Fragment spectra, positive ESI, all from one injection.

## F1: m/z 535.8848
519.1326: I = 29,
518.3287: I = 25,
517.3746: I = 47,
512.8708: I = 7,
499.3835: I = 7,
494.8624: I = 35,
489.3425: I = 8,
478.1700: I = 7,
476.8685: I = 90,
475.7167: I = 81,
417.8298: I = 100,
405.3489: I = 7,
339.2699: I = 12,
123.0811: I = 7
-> Reads as inorganic or metal-containing ion. A better scan would help confirm this. RT 389 s.

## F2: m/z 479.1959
479.1956: I = 17 <C21H37O8P2+ precursor>,
353.1880: I = 19 <C19H30O4P+ (loss of C2H7O4P)>,
323.1771: I = 12 <C18H28O3P+ (loss of C3H9O5P)>,
273.0292: I = 100 <C7H15O7P2+>,
243.0185: I = 26 <C6H13O6P2+>,
227.0682: I = 12,
211.0523: I = 8 <C10H12O3P+>,
209.0576: I = 22 <C7H14O5P+>,
195.0419: I = 10 <C6H12O5P+>,
179.0469: I = 29 <C6H12O4P+>,
165.0312: I = 7 <C5H10O4P+>,
147.0208: I = 41 <C5H8O3P+>,
127.0156: I = 51 <C2H8O4P+>,
117.0100: I = 53
-> Ion C21H37O8P2+, likely [M+H]+ of C21H36O8P2; structure open. RT 399 s.
Candidates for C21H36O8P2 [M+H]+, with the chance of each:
COP(=O)(OC)OCC1(CO)COP(Oc2ccc(C(C)(C)C)cc2C(C)(C)C)OC1 (in silico), p=0.13
other, p=0.87

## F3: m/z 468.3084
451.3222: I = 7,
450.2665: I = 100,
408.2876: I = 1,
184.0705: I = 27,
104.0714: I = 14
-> Ion formula C22H47NO7P+; adduct and structure open. A better scan would help confirm this. Some main peaks are unassigned, so the spectrum may be mixed. RT 386 s.

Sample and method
Species: Homo sapiens
Acquired on: LTQ Velos ETD
Material: blood plasma
Clinical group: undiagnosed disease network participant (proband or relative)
Method: LC-MS/MS lipidomics positive mode
Dataset: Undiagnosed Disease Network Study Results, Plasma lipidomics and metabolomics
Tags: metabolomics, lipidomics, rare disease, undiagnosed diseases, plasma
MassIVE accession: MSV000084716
